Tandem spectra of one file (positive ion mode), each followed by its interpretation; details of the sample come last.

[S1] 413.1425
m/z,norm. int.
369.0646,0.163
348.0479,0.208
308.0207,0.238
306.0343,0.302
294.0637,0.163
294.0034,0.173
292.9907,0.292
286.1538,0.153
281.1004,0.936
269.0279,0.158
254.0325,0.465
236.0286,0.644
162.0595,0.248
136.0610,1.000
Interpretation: [M+H]+ of C15H20N6O8; best candidate, uncertain: N6-Threonylcarbamoyladenosine, CC(O)C(NC(=O)Nc1ncnc2c1ncn2C1OC(CO)C(O)C1O)C(=O)O. Confidence 0.60. Eluted at 200 s.
Fragment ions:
281.1004 C10H13N6O4+
294.0637 C14H8N5O3+
306.0343 C12H8N3O7+
Ranked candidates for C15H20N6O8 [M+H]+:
N6-Threonylcarbamoyladenosine, CC(O)C(NC(=O)Nc1ncnc2c1ncn2C1OC(CO)C(O)C1O)C(=O)O 60%
none of these 40%

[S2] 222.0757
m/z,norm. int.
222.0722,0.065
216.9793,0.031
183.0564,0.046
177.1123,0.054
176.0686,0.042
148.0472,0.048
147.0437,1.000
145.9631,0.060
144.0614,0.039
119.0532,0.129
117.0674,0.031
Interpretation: Best ion formula, uncertain: C11H12NO4+. A better scan would help confirm this. Confidence 0.71. Eluted at 200 s.
Fragment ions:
147.0437 C9H7O2+ loss of C2H5NO2

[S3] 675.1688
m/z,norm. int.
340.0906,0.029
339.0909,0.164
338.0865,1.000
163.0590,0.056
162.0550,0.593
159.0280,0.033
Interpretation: Best ion formula, uncertain: C30H31N2O16+. Confidence 0.67. Eluted at 202 s.
Fragment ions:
162.0550 C9H8NO2+
338.0865 C15H16NO8+

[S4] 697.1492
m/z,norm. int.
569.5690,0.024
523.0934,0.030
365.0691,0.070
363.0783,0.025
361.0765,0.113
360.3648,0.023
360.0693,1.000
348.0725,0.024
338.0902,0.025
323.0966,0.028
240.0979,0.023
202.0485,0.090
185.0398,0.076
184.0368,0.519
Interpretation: Best ion formula, uncertain: C30H30N2NaO16+. Confidence 0.87. Eluted at 204 s.
Fragment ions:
184.0368 C9H7NNaO2+

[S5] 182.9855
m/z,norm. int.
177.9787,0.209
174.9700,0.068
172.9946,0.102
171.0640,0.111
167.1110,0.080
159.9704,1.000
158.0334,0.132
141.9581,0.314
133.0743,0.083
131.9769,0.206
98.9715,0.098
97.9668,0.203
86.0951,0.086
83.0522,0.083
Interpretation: Reads as inorganic or metal-containing ion. Confidence 0.80. Eluted at 204 s.

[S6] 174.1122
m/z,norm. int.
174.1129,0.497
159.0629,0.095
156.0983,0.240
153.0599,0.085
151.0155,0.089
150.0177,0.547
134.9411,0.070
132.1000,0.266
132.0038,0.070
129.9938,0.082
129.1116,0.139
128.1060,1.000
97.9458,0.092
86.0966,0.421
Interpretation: Ion C8H16NO3+, likely [M+H]+ of C8H15NO3; structure open. Class: Carboxylic acids and derivatives. A better scan would help confirm this. Confidence 0.90. Eluted at 207 s.
Fragment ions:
86.0966 C5H12N+ loss of C3H4O3
128.1060 C7H14NO+ loss of CH2O2
174.1129 precursor
Ranked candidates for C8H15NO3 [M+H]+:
N-acetyl-l-leucine, CC(=O)NC(CC(C)C)C(=O)O 19%
N-Acetyl-allo-isoleucine, CCC(C)C(NC(C)=O)C(=O)O 4%
none of these 77%

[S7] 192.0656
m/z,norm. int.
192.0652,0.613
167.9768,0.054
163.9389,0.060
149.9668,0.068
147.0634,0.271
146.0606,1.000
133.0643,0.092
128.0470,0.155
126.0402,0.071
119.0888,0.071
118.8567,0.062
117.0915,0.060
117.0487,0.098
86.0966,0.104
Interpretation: [M+H]+ of C10H9NO3, probably (2-oxo-2,3-dihydro-1H-indol-3-yl)acetic acid, O=C(O)CC1C(O)=Nc2ccccc21. A better scan would help confirm this. Confidence 0.73. Eluted at 207 s.
Fragment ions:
133.0643 C9H9O+ loss of CHNO2
146.0606 C9H8NO+ loss of CH2O2
192.0652 precursor
Ranked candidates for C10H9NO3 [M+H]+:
(2-oxo-2,3-dihydro-1H-indol-3-yl)acetic acid, O=C(O)CC1C(O)=Nc2ccccc21 73%
4-hydroxy-1,2-dihydroquinoline-2-carboxylic acid, O=C(O)C1C=C(O)c2ccccc2N1 3%
none of these 24%

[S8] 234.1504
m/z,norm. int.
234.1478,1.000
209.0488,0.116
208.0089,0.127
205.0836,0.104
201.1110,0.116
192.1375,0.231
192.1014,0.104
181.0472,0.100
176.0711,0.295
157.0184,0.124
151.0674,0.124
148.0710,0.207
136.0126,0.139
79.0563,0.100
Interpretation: Ion formula C14H20NO2+; adduct and structure open. A better scan would help confirm this. Eluted at 207 s.

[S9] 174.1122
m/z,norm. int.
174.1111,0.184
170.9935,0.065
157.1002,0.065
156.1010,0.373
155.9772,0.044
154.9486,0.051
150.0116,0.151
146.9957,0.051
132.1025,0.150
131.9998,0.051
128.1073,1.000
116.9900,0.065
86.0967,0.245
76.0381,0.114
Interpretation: Ion C8H16NO3+, likely [M+H]+ of C8H15NO3; structure open. A better scan would help confirm this. Confidence 0.91. Eluted at 208 s.
Fragment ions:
76.0381 C2H6NO2+ loss of C6H10O
86.0967 C5H12N+ loss of C3H4O3
128.1073 C7H14NO+ loss of CH2O2
132.1025 C6H14NO2+ loss of C2H2O
156.1010 C8H14NO2+ loss of H2O
174.1111 precursor
Ranked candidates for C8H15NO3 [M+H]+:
N-acetyl-l-leucine, CC(=O)NC(CC(C)C)C(=O)O 19%
N-Acetyl-allo-isoleucine, CCC(C)C(NC(C)=O)C(=O)O 4%
none of these 77%

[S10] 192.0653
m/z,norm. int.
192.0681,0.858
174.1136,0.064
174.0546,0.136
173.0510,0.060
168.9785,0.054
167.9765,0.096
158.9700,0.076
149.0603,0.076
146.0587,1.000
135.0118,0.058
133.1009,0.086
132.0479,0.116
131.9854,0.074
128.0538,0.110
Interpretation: Losses from the precursor: H2O to 174.0546, CH2O2 to 146.0587. Tentative formulas, best first: C10H10NO3+ (score 0.96, explains 31%). If right, neutral C10H9NO3, [M+H]+. Assuming C10H10NO3+: peaks explained: 174.0546 C10H8NO2+, 149.0603 C9H9O2+, 146.0587 C9H8NO+. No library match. Eluted at 208 s.

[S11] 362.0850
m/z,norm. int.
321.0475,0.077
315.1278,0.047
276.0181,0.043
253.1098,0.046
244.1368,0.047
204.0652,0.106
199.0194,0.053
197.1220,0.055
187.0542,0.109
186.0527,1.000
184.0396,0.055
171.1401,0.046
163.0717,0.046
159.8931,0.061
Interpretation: Ion C15H17NNaO8+, likely [M+Na]+ of C15H17NO8; structure open. A better scan would help confirm this. Confidence 0.72. Eluted at 210 s.
Fragment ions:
163.0717 C8H12NaO2+
184.0396 C11H6NO2+
186.0527 C9H9NNaO2+
204.0652 C11H10NO3+

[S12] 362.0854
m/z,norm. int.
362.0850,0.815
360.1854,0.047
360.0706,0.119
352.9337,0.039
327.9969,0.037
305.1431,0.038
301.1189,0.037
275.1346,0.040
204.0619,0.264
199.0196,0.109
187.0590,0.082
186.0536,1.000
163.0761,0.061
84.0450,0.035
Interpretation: Ion C15H17NNaO8+, likely [M+Na]+ of C15H17NO8; structure open. Class: Organooxygen compounds. A better scan would help confirm this. Confidence 0.72. Eluted at 211 s.
Fragment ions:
163.0761 C10H11O2+
186.0536 C9H9NNaO2+
204.0619 C9H11NNaO3+
362.0850 precursor

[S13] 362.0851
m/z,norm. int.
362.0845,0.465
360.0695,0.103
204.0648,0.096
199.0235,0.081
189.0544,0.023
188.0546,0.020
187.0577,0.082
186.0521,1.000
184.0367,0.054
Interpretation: Ion C15H17NNaO8+, likely [M+Na]+ of C15H17NO8; structure open. Confidence 0.74. Eluted at 213 s.
Fragment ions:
184.0367 C9H7NNaO2+
186.0521 C9H9NNaO2+
199.0235 C8H7O6+
362.0845 precursor
Ranked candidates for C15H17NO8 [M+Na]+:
6-Hydroxy-5-methoxyindole glucuronide, COc1cc2cc[nH]c2cc1OC1OC(C(=O)O)C(O)C(O)C1O 7%
5-Hydroxy-6-methoxyindole glucuronide, COc1cc2[nH]ccc2cc1OC1OC(C(=O)O)C(O)C(O)C1O 3%
none of these 90%

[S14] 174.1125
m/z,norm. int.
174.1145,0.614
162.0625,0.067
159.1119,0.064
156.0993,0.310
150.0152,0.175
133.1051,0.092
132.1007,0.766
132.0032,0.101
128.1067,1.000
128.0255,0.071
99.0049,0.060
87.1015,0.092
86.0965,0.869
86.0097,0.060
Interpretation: Losses from the precursor: CH2O2 to 128.1067. Tentative formulas, best first: C8H16NO3+ (score 0.97, explains 40%). If right, neutral C8H15NO3, [M+H]+. Assuming C8H16NO3+: main product ions: 132.1007 C6H14NO2+, 128.1067 C7H14NO+, 86.0965 C5H12N+. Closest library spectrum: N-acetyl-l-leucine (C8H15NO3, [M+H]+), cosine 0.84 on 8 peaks; too weak to name it. Eluted at 215 s.

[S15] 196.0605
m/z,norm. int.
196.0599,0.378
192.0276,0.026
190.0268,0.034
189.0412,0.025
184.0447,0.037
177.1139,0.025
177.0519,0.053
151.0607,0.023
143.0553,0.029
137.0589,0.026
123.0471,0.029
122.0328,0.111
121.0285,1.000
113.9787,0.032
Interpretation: Ion formula C9H10NO4+; adduct and structure open. A better scan would help confirm this. Confidence 0.98. Eluted at 215 s.
Fragment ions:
121.0285 C7H5O2+ loss of C2H5NO2
196.0599 precursor

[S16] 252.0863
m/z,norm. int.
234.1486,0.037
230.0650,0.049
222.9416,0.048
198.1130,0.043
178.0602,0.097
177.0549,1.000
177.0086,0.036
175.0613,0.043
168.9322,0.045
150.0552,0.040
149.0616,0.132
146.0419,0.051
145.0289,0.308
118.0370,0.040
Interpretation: Best ion formula, uncertain: C12H14NO5+. This spectrum alone may not be enough to confirm it. Confidence 0.75. Eluted at 216 s.
Fragment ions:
145.0289 C9H5O2+
150.0552 C8H8NO2+
175.0613 C7H11O5+ loss of C5H3N
177.0549 C10H9O3+ loss of C2H5NO2

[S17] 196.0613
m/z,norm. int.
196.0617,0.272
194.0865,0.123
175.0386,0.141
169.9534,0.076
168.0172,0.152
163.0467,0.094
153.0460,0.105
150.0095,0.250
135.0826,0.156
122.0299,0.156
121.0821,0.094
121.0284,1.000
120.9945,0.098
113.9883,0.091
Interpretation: Ion formula C9H10NO4+; adduct and structure open. A better scan would help confirm this. Eluted at 217 s.

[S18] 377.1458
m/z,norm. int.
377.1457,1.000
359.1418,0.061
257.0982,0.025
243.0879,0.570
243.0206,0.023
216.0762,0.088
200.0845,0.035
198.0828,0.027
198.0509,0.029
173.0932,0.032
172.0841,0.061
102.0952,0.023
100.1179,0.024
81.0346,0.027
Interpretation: [M+H]+ of C17H20N4O6; best candidate, uncertain: Riboflavin, Cc1cc2nc3c(=O)[nH]c(=O)nc-3n(CC(O)C(O)C(O)CO)c2cc1C. Confidence 0.59. Eluted at 218 s.
Fragment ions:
81.0346 C5H5O+
173.0932 C7H13N2O3+
198.0509 C7H8N3O4+
216.0762 C11H10N3O2+
377.1457 precursor
Ranked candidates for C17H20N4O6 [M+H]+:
Riboflavin, Cc1cc2nc3c(=O)[nH]c(=O)nc-3n(CC(O)C(O)C(O)CO)c2cc1C 59%
Cc1cccc2c1nc1c(=O)n(C)c(=O)nc-1n2CC(O)C(O)C(O)CO 13%
Cc1cc2nc(-c3nnco3)c(=O)n(CC(O)C(O)C(O)CO)c2cc1C 12%
Cc1cc2nc3[nH]c(=O)n(CC(O)C(O)C(O)CO)c(=O)c3nc2cc1C 5%
none of these 11%

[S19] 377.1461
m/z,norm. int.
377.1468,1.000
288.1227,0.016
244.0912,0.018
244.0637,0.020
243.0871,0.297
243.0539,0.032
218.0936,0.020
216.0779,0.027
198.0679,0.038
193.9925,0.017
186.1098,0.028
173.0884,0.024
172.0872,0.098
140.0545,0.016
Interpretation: [M+H]+ of C17H20N4O6, probably Riboflavin, Cc1cc2nc3c(=O)[nH]c(=O)nc-3n(CC(O)C(O)C(O)CO)c2cc1C. Confidence 0.77. Eluted at 220 s.
Fragment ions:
140.0545 C3H10NO5+
172.0872 C10H10N3+
216.0779 C11H10N3O2+
288.1227 C16H18NO4+ loss of CH3N3O2
377.1468 precursor
Ranked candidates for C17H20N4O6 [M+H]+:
Riboflavin, Cc1cc2nc3c(=O)[nH]c(=O)nc-3n(CC(O)C(O)C(O)CO)c2cc1C 77%
Cc1cc2nc3[nH]c(=O)n(CC(O)C(O)C(O)CO)c(=O)c3nc2cc1C 7%
Cc1ccc2c(nc3c(=O)[nH]c(=O)nc-3n2CC(O)C(O)C(O)CO)c1C 6%
none of these 10%

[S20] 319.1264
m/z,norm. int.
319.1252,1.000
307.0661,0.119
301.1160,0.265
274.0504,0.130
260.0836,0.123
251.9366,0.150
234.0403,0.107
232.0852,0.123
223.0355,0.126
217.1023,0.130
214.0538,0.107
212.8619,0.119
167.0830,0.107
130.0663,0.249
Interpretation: Losses from the precursor: H2O to 301.1160. No formula scored well. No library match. Eluted at 220 s.

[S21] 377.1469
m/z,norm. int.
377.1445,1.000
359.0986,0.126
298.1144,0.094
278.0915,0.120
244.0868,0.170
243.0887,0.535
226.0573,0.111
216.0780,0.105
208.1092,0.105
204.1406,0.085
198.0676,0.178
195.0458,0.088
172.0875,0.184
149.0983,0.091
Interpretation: [M+H]+ of C17H20N4O6; best candidate, uncertain: Riboflavin, Cc1cc2nc3c(=O)[nH]c(=O)nc-3n(CC(O)C(O)C(O)CO)c2cc1C. Confidence 0.57. Eluted at 221 s.
Fragment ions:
172.0875 C10H10N3+
243.0887 C12H11N4O2+
244.0868 C16H10N3+
278.0915 C16H12N3O2+ loss of CH9NO4
377.1445 precursor
Ranked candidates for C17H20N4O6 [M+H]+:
Riboflavin, Cc1cc2nc3c(=O)[nH]c(=O)nc-3n(CC(O)C(O)C(O)CO)c2cc1C 57%
Cc1ccc2c(nc3c(=O)[nH]c(=O)nc-3n2CC(O)C(O)C(O)CO)c1C 9%
Cc1cc2nc3c(=O)n(O)c(=O)nc-3n(CC(O)C(O)CCO)c2cc1C (in silico) 4%
none of these 30%

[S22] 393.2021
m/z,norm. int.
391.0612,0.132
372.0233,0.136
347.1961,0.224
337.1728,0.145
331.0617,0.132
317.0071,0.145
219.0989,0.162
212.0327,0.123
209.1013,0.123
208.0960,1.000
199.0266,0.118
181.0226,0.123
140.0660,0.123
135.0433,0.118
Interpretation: Best ion formula, uncertain: C18H30N2NaO6+. A better scan would help confirm this. Confidence 0.89. Eluted at 221 s.
Fragment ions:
135.0433 C8H7O2+
181.0226 C5H6N2NaO4+
337.1728 C15H26N2NaO5+ loss of C3H4O
347.1961 C17H28N2NaO4+ loss of CH2O2

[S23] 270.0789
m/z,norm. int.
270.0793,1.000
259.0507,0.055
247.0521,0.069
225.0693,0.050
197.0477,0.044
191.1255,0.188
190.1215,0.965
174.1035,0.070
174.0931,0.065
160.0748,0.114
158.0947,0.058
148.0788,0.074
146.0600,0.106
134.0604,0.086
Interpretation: Losses from the precursor: SO3 to 190.1215. Tentative formulas, best first: C12H16NO4S+ (score 0.19, explains 51%). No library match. Eluted at 227 s.

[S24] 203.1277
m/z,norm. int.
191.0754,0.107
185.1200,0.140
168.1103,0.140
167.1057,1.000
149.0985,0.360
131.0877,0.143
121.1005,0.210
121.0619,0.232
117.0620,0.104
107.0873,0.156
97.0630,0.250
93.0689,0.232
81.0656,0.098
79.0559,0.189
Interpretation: Best ion formula, uncertain: C10H19O4+. A better scan would help confirm this. Eluted at 228 s.

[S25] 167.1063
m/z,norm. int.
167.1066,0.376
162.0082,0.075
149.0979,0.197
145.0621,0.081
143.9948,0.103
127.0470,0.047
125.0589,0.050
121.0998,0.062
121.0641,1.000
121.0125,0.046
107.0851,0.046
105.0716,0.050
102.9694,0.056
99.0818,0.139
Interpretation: Ion formula C10H15O2+; adduct and structure open. A better scan would help confirm this. Confidence 0.97. Eluted at 228 s.
Fragment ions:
107.0851 C8H11+ loss of C2H4O2
121.0641 C8H9O+ loss of C2H6O
121.0998 C9H13+ loss of CH2O2
125.0589 C7H9O2+ loss of C3H6
167.1066 precursor

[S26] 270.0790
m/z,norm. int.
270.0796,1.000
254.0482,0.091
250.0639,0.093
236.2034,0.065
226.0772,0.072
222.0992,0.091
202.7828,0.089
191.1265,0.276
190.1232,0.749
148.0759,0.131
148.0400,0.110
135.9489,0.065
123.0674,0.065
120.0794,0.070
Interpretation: Losses from the precursor: SO3 to 190.1232. No formula scored well. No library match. Eluted at 229 s.

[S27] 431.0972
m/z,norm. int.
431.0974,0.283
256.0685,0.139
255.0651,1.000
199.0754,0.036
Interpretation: Ion C21H19O10+, likely [M+H]+ of C21H18O10; structure open. Confidence 0.84. Eluted at 232 s.
Fragment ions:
255.0651 C15H11O4+
431.0974 precursor
Ranked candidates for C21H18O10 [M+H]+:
daidzein-7-o-glucuronide, O=C(O)C1OC(Oc2ccc3c(=O)c(-c4ccc(O)cc4)coc3c2)C(O)C(O)C1O 49%
Daidzein 4'-O-glucuronide, O=C(O)C1OC(Oc2ccc(-c3coc4cc(O)ccc4c3=O)cc2)C(O)C(O)C1O 6%
none of these 45%

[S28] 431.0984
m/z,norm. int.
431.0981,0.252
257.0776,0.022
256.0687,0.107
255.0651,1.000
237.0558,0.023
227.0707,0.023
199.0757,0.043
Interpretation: Ion C21H19O10+, likely [M+H]+ of C21H18O10; structure open. Class: Isoflavonoids. Confidence 0.84. Eluted at 233 s.
Fragment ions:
199.0757 C13H11O2+
255.0651 C15H11O4+
431.0981 precursor
Ranked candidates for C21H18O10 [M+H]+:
daidzein-7-o-glucuronide, O=C(O)C1OC(Oc2ccc3c(=O)c(-c4ccc(O)cc4)coc3c2)C(O)C(O)C1O 49%
Daidzein 4'-O-glucuronide, O=C(O)C1OC(Oc2ccc(-c3coc4cc(O)ccc4c3=O)cc2)C(O)C(O)C1O 6%
none of these 45%

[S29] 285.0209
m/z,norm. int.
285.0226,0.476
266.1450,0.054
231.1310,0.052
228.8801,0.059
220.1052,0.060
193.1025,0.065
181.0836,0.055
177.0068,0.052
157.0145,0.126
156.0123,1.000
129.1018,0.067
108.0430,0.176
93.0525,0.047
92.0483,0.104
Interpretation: [M+H]+ of C10H9ClN4O2S; best candidate, uncertain: Sulfachloropyridazine, Nc1ccc(S(=O)(=O)Nc2ccc(Cl)nn2)cc1. Confidence 0.57. Eluted at 236 s.
Fragment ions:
92.0483 C6H6N+
156.0123 C6H6NO2S+
285.0226 precursor
Ranked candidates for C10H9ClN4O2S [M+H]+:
Sulfachloropyridazine, Nc1ccc(S(=O)(=O)Nc2ccc(Cl)nn2)cc1 57%
Sulfaclozine, Nc1ccc(S(=O)(=O)Nc2cncc(Cl)n2)cc1 36%
none of these 7%

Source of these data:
Organism: Mus musculus
Instrument: Bruker impact HD (Q-TOF)
Preparation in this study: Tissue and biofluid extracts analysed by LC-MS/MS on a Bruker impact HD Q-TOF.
Sample: material: urine; time: embryonic day 17.5; treatment: poly(I:C) (maternal immune stimulation)
Data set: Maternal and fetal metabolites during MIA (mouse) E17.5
Keywords: Microbiome, pregnancy, fetomaternal
